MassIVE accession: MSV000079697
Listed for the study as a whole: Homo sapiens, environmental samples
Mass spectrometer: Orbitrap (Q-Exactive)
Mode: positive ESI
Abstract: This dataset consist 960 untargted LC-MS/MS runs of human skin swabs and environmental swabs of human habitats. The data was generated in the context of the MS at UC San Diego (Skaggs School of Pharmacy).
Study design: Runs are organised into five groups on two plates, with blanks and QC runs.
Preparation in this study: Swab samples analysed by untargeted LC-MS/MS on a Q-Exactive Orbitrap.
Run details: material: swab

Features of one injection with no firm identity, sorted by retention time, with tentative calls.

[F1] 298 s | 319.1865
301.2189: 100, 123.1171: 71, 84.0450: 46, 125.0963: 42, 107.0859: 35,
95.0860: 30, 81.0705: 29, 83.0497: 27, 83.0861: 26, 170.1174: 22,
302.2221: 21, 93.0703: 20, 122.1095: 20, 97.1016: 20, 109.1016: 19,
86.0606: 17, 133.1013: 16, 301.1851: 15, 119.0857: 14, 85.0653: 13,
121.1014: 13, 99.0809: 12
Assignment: Ion C14H27N2O6+, likely [M+NH4]+ of C14H23NO6; structure open. Likely class: Fatty Acyls. This ion alone may not settle the call.
Annotated peaks: 81.0705 C6H9+; 83.0497 C5H7O+; 83.0861 C6H11+; 84.0450 C4H6NO+; 85.0653 C5H9O+; 86.0606 C4H8NO+; 93.0703 C7H9+; 95.0860 C7H11+; 97.1016 C7H13+; 99.0809 C6H11O+; 107.0859 C8H11+; 109.1016 C8H13+; 119.0857 C9H11+; 121.1014 C9H13+ (C5H14N2O6 lost); 123.1171 C9H15+ (C5H12N2O6 lost); 125.0963 C8H13O+ (C6H14N2O5 lost); 133.1013 C10H13+ (C4H14N2O6 lost); 170.1174 C9H16NO2+ (C5H11NO4 lost)

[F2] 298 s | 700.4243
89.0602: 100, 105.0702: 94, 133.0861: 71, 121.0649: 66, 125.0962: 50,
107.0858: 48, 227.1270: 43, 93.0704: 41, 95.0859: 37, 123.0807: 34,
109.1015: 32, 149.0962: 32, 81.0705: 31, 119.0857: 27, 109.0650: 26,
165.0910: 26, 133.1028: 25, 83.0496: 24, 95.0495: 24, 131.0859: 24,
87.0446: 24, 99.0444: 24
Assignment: Best ion formula, uncertain: C36H62NO12+. A better scan would help confirm this.
Annotated peaks: 81.0705 C6H9+; 83.0496 C5H7O+; 87.0446 C4H7O2+; 89.0602 C4H9O2+; 93.0704 C7H9+; 95.0495 C6H7O+; 95.0859 C7H11+; 99.0444 C5H7O2+; 105.0702 C8H9+; 107.0858 C8H11+; 109.0650 C7H9O+; 109.1015 C8H13+; 119.0857 C9H11+; 121.0649 C8H9O+; 125.0962 C8H13O+; 131.0859 C10H11+; 133.0861 C6H13O3+; 149.0962 C10H13O+; 165.0910 C10H13O2+; 227.1270 C12H19O4+

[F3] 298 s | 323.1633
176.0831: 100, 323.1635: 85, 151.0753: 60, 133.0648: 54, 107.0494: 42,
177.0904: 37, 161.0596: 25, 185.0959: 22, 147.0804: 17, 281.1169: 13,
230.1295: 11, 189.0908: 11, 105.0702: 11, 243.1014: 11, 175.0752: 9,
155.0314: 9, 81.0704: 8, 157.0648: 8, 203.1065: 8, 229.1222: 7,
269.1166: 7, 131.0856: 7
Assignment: Neutral losses: C3H6 to 281.1169. Ranked ion formulas (unconfirmed): C21H23O3+ 0.86. If C21H23O3+: peaks explained: 281.1169 C18H17O3+, 269.1166 C17H17O3+, 243.1014 C15H15O3+, 229.1222 C15H17O2+, 203.1065 C13H15O2+, 189.0908 C12H13O2+, 185.0959 C13H13O+, 177.0904 C11H13O2+, 175.0752 C11H11O2+, 161.0596 C10H9O2+, 157.0648 C11H9O+, 151.0753 C9H11O2+, 147.0804 C10H11O+, 133.0648 C9H9O+, 131.0856 C10H11+, 107.0494 C7H7O+, 105.0702 C8H9+, 81.0704 C6H9+. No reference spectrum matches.

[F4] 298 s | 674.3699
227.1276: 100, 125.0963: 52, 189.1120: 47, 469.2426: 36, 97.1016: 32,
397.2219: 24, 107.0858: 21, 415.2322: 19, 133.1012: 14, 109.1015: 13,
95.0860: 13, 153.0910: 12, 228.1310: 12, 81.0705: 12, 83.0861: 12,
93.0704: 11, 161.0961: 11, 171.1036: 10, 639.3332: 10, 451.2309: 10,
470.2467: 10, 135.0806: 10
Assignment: Neutral losses: H2O + NH3 to 639.3332. Low-mass fragments fit 133.1012 C10H13+, 125.0963 C8H13O+, 109.1015 C8H13+, 107.0858 C8H11+, 97.1016 C7H13+, 95.0860 C7H11+, 93.0704 C7H9+, 83.0861 C6H11+, 81.0705 C6H9+. No confident formula. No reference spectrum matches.

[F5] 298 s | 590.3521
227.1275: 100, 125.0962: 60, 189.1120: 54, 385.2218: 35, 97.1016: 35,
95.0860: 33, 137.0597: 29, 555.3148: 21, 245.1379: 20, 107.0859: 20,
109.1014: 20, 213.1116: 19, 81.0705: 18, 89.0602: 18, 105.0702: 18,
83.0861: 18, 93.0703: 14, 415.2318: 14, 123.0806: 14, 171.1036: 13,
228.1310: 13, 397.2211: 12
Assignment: Best ion formula, uncertain: C29H52NO11+.
Annotated peaks: 81.0705 C6H9+; 83.0861 C6H11+; 89.0602 C4H9O2+; 93.0703 C7H9+; 95.0860 C7H11+; 97.1016 C7H13+; 105.0702 C8H9+; 107.0859 C8H11+; 109.1014 C8H13+; 125.0962 C8H13O+; 137.0597 C8H9O2+; 171.1036 C12H13N+•; 189.1120 C9H17O4+; 213.1116 C11H17O4+; 227.1275 C12H19O4+; 245.1379 C12H21O5+; 385.2218 C20H33O7+; 397.2211 C21H33O7+ (C8H19NO4 lost); 415.2318 C21H35O8+ (C8H17NO3 lost); 555.3148 C29H47O10+ (H2O + NH3 lost)

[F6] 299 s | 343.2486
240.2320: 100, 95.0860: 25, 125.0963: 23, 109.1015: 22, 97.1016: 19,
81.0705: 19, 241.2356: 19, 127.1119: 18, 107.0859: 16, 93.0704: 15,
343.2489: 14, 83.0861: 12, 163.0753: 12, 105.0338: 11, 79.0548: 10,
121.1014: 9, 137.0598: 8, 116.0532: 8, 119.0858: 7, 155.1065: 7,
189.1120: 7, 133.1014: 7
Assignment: Best ion formula, uncertain: C19H35O5+. A better scan would help confirm this.
Annotated peaks: 79.0548 C6H7+; 81.0705 C6H9+; 83.0861 C6H11+; 93.0704 C7H9+; 95.0860 C7H11+; 97.1016 C7H13+; 105.0338 C7H5O+; 107.0859 C8H11+; 109.1015 C8H13+; 119.0858 C9H11+; 121.1014 C9H13+; 125.0963 C8H13O+; 127.1119 C8H15O+; 133.1014 C10H13+; 137.0598 C8H9O2+; 155.1065 C9H15O2+ (C10H20O3 lost); 163.0753 C10H11O2+ (C9H24O3 lost); 189.1120 C9H17O4+ (C10H18O lost); 343.2489 precursor

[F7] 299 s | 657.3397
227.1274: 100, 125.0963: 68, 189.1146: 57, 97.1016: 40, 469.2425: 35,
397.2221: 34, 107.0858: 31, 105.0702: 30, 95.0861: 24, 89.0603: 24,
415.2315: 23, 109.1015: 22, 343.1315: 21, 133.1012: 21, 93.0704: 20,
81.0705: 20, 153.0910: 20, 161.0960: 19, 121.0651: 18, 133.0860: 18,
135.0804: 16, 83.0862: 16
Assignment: Low-mass fragments fit 133.1012 C10H13+, 133.0860 C6H13O3+, 125.0963 C8H13O+, 121.0651 C8H9O+, 109.1015 C8H13+, 107.0858 C8H11+, 105.0702 C8H9+, 97.1016 C7H13+, 95.0861 C7H11+, 93.0704 C7H9+, 89.0603 C4H9O2+, 83.0862 C6H11+, 81.0705 C6H9+. No confident formula. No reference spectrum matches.

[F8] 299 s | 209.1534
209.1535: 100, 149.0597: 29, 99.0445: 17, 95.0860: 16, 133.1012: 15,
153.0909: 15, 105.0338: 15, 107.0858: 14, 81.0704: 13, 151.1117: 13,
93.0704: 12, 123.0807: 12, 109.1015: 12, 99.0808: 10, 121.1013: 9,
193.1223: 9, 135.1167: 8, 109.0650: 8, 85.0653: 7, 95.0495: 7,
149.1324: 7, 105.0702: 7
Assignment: Ion C13H21O2+, likely [M+H]+ of C13H20O2; structure open.
Annotated peaks: 81.0704 C6H9+ (C7H12O2 lost); 85.0653 C5H9O+ (C8H12O lost); 93.0704 C7H9+ (C6H12O2 lost); 95.0495 C6H7O+ (C7H14O lost); 95.0860 C7H11+ (C6H10O2 lost); 99.0445 C5H7O2+ (C8H14 lost); 99.0808 C6H11O+ (C7H10O lost); 105.0338 C7H5O+ (C6H16O lost); 105.0702 C8H9+ (C5H12O2 lost); 107.0858 C8H11+ (C5H10O2 lost); 109.0650 C7H9O+ (C6H12O lost); 109.1015 C8H13+ (C5H8O2 lost); 121.1013 C9H13+ (C4H8O2 lost); 133.1012 C10H13+ (C3H8O2 lost); 135.1167 C10H15+ (C3H6O2 lost); 149.1324 C11H17+ (C2H4O2 lost); 151.1117 C10H15O+ (C3H6O lost); 153.0909 C9H13O2+ (C4H8 lost); 193.1223 C12H17O2+ (CH4 lost); 209.1535 precursor
Ranked candidates for C13H20O2 [M+H]+: 5% CC(=O)C=CC12OC1(C)CCCC2(C)C; 5% hydroxy-beta-ionone, CC(=O)C=CC1=C(C)CC(O)CC1(C)C; 90% none of these

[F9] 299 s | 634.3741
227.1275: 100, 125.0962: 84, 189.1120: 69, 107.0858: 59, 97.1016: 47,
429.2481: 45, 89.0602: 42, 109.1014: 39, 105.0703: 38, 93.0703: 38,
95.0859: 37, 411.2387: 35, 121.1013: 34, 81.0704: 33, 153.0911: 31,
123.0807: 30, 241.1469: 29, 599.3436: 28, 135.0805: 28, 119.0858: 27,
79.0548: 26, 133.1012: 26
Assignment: Low-mass fragments fit 133.1012 C10H13+, 125.0962 C8H13O+, 121.1013 C9H13+, 119.0858 C9H11+, 109.1014 C8H13+, 107.0858 C8H11+, 105.0703 C8H9+, 97.1016 C7H13+, 95.0859 C7H11+, 93.0703 C7H9+, 89.0602 C4H9O2+, 81.0704 C6H9+, 79.0548 C6H7+. No confident formula. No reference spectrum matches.

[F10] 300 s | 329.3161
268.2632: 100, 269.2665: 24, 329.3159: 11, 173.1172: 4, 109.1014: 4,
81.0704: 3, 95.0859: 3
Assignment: [M+H]+ of C19H40N2O2; probably N,N-dimethyl-3-(tetradecanoylamino)propan-1-amine oxide, CCCCCCCCCCCCCC(=O)NCCC[N+](C)(C)[O-] or a near isomer. Likely class: Fatty Acyls.
Annotated peaks: 268.2632 C17H34NO+ (C2H7NO lost); 329.3159 precursor
Ranked candidates for C19H40N2O2 [M+H]+: 72% N,N-dimethyl-3-(tetradecanoylamino)propan-1-amine oxide, CCCCCCCCCCCCCC(=O)NCCC[N+](C)(C)[O-]; 28% none of these

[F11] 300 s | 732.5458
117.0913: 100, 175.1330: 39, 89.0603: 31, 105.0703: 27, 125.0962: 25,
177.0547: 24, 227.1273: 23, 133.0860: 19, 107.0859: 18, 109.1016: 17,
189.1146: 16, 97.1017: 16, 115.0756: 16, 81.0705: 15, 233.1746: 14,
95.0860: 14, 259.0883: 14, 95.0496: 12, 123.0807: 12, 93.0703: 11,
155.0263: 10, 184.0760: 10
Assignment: Tentatively PPG (12), CC(O)COC(C)COC(C)COC(C)COC(C)COC(C)COC(C)COC(C)COC(C)COC(C)COC(C)COC(C)CO (C36H74O13, [M+NH4]+). Likely class: Organooxygen compounds.
Annotated peaks: 81.0705 C6H9+; 89.0603 C4H9O2+; 93.0703 C7H9+; 95.0496 C6H7O+; 95.0860 C7H11+; 97.1017 C7H13+; 105.0703 C8H9+; 107.0859 C8H11+; 109.1016 C8H13+; 115.0756 C6H11O2+; 117.0913 C6H13O2+; 125.0962 C8H13O+; 133.0860 C6H13O3+; 175.1330 C9H19O3+; 177.0547 C10H9O3+; 184.0760 C12H10NO+; 189.1146 C12H15NO+•; 227.1273 C12H19O4+; 233.1746 C12H25O4+
Ranked candidates for C36H74O13 [M+NH4]+: 66% PPG (12), CC(O)COC(C)COC(C)COC(C)COC(C)COC(C)COC(C)COC(C)COC(C)COC(C)COC(C)COC(C)CO; 5% OCCCOCCCOCCCOCCCOCCCOCCCOCCCOCCCOCCCOCCCOCCCOCCCO; 29% none of these

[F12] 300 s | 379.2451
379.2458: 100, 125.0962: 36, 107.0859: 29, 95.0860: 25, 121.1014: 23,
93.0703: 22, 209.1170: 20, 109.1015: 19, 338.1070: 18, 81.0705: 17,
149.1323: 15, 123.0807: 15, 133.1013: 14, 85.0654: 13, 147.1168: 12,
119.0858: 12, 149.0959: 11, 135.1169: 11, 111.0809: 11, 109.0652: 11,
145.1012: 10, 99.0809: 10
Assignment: Low-mass fragments fit 149.1323 C11H17+, 147.1168 C11H15+, 145.1012 C11H13+, 135.1169 C10H15+, 133.1013 C10H13+, 125.0962 C8H13O+, 121.1014 C9H13+, 119.0858 C9H11+, 111.0809 C7H11O+, 109.1015 C8H13+, 109.0652 C7H9O+, 107.0859 C8H11+, 99.0809 C6H11O+, 95.0860 C7H11+, 93.0703 C7H9+, 85.0654 C5H9O+, 81.0705 C6H9+. Ranked ion formulas (unconfirmed): C20H36NaO5+ 0.16; C17H35N2O7+ 0.09. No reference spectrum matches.

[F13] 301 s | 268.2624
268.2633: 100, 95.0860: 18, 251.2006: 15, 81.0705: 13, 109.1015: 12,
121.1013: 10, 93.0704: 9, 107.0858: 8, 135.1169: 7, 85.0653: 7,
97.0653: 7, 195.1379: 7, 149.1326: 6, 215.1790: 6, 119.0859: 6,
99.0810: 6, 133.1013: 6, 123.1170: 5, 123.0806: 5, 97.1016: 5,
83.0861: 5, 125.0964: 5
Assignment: Low-mass fragments fit 125.0964 C8H13O+, 123.1170 C9H15+, 109.1015 C8H13+, 99.0810 C6H11O+, 97.1016 C7H13+, 97.0653 C6H9O+, 95.0860 C7H11+, 85.0653 C5H9O+, 83.0861 C6H11+, 81.0705 C6H9+. No confident formula. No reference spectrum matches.

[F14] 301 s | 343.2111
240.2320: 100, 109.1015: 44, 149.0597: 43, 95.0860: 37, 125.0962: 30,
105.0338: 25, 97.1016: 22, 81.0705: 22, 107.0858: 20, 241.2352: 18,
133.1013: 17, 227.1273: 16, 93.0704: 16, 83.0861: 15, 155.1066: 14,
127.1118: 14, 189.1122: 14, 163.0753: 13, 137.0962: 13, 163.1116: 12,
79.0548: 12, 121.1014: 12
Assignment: Best ion formula, uncertain: C18H31O6+.
Annotated peaks: 79.0548 C6H7+; 81.0705 C6H9+; 83.0861 C6H11+; 93.0704 C7H9+; 95.0860 C7H11+; 97.1016 C7H13+; 105.0338 C7H5O+; 107.0858 C8H11+; 109.1015 C8H13+; 121.1014 C9H13+; 125.0962 C8H13O+; 127.1118 C8H15O+; 133.1013 C10H13+; 137.0962 C9H13O+; 149.0597 C9H9O2+ (C9H22O4 lost); 155.1066 C9H15O2+ (C9H16O4 lost); 163.0753 C10H11O2+ (C8H20O4 lost); 163.1116 C11H15O+ (C7H16O5 lost); 189.1122 C9H17O4+ (C9H14O2 lost); 227.1273 C12H19O4+ (C6H12O2 lost)

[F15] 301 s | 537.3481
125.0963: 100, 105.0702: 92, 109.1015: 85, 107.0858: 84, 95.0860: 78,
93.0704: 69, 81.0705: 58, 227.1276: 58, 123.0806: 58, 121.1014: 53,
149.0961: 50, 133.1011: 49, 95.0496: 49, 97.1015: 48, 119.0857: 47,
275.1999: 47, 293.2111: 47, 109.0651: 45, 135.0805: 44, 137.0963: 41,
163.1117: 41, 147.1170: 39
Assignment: Low-mass fragments fit 163.1117 C11H15O+, 149.0961 C10H13O+, 147.1170 C11H15+, 137.0963 C9H13O+, 133.1011 C10H13+, 125.0963 C8H13O+, 121.1014 C9H13+, 119.0857 C9H11+, 109.1015 C8H13+, 109.0651 C7H9O+, 107.0858 C8H11+, 105.0702 C8H9+, 97.1015 C7H13+, 95.0860 C7H11+, 95.0496 C6H7O+, 93.0704 C7H9+, 81.0705 C6H9+. No confident formula. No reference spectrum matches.

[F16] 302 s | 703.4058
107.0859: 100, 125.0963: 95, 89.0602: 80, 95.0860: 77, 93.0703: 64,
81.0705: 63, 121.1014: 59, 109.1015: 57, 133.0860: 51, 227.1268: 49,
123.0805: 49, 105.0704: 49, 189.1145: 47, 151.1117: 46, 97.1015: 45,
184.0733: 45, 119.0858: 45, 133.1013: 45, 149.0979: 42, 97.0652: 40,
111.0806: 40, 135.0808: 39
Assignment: Low-mass fragments fit 151.1117 C10H15O+, 133.1013 C10H13+, 133.0860 C6H13O3+, 125.0963 C8H13O+, 121.1014 C9H13+, 119.0858 C9H11+, 111.0806 C7H11O+, 109.1015 C8H13+, 107.0859 C8H11+, 105.0704 C8H9+, 97.1015 C7H13+, 97.0652 C6H9O+, 95.0860 C7H11+, 93.0703 C7H9+, 89.0602 C4H9O2+, 81.0705 C6H9+. No confident formula. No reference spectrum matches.

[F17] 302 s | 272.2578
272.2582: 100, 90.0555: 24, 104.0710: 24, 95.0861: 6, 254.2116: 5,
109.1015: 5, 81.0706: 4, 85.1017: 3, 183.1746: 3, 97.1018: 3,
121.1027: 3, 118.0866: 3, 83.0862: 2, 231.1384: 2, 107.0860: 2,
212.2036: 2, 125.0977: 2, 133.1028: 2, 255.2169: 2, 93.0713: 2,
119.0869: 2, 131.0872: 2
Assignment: Ion C16H34NO2+, likely [M+H]+ of C16H33NO2; structure open.
Annotated peaks: 81.0706 C6H9+ (C10H25NO2 lost); 83.0862 C6H11+ (C10H23NO2 lost); 85.1017 C6H13+ (C10H21NO2 lost); 90.0555 C3H8NO2+ (C13H26 lost); 95.0861 C7H11+ (C9H23NO2 lost); 97.1018 C7H13+ (C9H21NO2 lost); 104.0710 C4H10NO2+ (C12H24 lost); 107.0860 C8H11+ (C8H23NO2 lost); 109.1015 C8H13+ (C8H21NO2 lost); 118.0866 C5H12NO2+ (C11H22 lost); 183.1746 C12H23O+ (C4H11NO lost); 272.2582 precursor

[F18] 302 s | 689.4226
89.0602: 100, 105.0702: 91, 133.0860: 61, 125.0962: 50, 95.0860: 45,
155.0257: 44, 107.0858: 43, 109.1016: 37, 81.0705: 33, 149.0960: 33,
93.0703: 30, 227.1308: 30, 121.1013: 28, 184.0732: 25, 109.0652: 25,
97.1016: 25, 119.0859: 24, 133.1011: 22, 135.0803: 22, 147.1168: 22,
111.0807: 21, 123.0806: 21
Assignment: Low-mass fragments fit 149.0960 C10H13O+, 147.1168 C11H15+, 133.1011 C10H13+, 133.0860 C6H13O3+, 125.0962 C8H13O+, 121.1013 C9H13+, 119.0859 C9H11+, 111.0807 C7H11O+, 109.1016 C8H13+, 109.0652 C7H9O+, 107.0858 C8H11+, 105.0702 C8H9+, 97.1016 C7H13+, 95.0860 C7H11+, 93.0703 C7H9+, 89.0602 C4H9O2+, 81.0705 C6H9+. Ranked ion formulas (unconfirmed): C34H61N2O12+ 0.09. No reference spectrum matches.

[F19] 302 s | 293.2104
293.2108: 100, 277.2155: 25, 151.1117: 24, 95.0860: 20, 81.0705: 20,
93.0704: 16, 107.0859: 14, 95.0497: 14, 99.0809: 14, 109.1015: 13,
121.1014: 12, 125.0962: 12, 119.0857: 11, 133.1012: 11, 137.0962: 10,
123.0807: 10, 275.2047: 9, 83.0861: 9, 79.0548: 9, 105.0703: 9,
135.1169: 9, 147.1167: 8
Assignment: The ion is C18H29O3+. Likely class: Fatty Acyls.
Annotated peaks: 79.0548 C6H7+; 81.0705 C6H9+; 83.0861 C6H11+; 93.0704 C7H9+; 95.0497 C6H7O+ (C12H22O2 lost); 95.0860 C7H11+ (C11H18O3 lost); 99.0809 C6H11O+ (C12H18O2 lost); 105.0703 C8H9+ (C10H20O3 lost); 107.0859 C8H11+ (C10H18O3 lost); 109.1015 C8H13+ (C10H16O3 lost); 119.0857 C9H11+ (C9H18O3 lost); 121.1014 C9H13+ (C9H16O3 lost); 125.0962 C8H13O+ (C10H16O2 lost); 133.1012 C10H13+ (C8H16O3 lost); 135.1169 C10H15+ (C8H14O3 lost); 137.0962 C9H13O+ (C9H16O2 lost); 147.1167 C11H15+ (C7H14O3 lost); 151.1117 C10H15O+ (C8H14O2 lost); 293.2108 precursor

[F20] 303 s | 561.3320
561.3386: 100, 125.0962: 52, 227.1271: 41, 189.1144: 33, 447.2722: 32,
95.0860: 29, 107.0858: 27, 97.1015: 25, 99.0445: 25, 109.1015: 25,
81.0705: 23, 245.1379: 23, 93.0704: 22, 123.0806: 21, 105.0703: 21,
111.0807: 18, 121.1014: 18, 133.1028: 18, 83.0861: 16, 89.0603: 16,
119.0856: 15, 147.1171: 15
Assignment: Low-mass fragments fit 147.1171 C11H15+, 125.0962 C8H13O+, 121.1014 C9H13+, 119.0856 C9H11+, 111.0807 C7H11O+, 109.1015 C8H13+, 107.0858 C8H11+, 105.0703 C8H9+, 99.0445 C5H7O2+, 97.1015 C7H13+, 95.0860 C7H11+, 93.0704 C7H9+, 89.0603 C4H9O2+, 83.0861 C6H11+, 81.0705 C6H9+. Ranked ion formulas (unconfirmed): C34H45N2O5+ 0.30. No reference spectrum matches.

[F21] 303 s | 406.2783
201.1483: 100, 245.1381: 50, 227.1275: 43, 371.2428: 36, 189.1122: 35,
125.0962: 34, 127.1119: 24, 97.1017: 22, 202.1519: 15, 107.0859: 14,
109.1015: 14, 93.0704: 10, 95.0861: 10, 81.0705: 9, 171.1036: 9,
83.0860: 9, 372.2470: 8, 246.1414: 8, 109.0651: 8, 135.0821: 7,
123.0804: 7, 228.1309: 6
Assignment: Best ion formula, uncertain: C20H40NO7+.
Annotated peaks: 81.0705 C6H9+; 83.0860 C6H11+; 93.0704 C7H9+; 95.0861 C7H11+; 97.1017 C7H13+; 107.0859 C8H11+; 109.0651 C7H9O+; 109.1015 C8H13+; 125.0962 C8H13O+; 127.1119 C8H15O+; 189.1122 C9H17O4+; 201.1483 C11H21O3+; 245.1381 C12H21O5+ (C8H19NO2 lost); 371.2428 C20H35O6+ (H2O + NH3 lost)

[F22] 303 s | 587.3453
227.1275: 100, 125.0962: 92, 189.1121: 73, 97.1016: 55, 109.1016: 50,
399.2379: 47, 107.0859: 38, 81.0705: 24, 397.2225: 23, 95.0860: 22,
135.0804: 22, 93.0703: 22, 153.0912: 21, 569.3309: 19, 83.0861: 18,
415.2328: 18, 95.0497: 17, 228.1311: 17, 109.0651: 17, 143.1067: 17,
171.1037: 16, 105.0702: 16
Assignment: Best ion formula, uncertain: C30H51O11+.
Annotated peaks: 81.0705 C6H9+; 83.0861 C6H11+; 93.0703 C7H9+; 95.0497 C6H7O+; 95.0860 C7H11+; 97.1016 C7H13+; 105.0702 C8H9+; 107.0859 C8H11+; 109.0651 C7H9O+; 109.1016 C8H13+; 125.0962 C8H13O+; 143.1067 C8H15O2+; 153.0912 C9H13O2+; 189.1121 C9H17O4+; 227.1275 C12H19O4+; 397.2225 C21H33O7+ (C9H18O4 lost); 399.2379 C21H35O7+ (C9H16O4 lost); 415.2328 C21H35O8+ (C9H16O3 lost); 569.3309 C30H49O10+ (H2O lost)
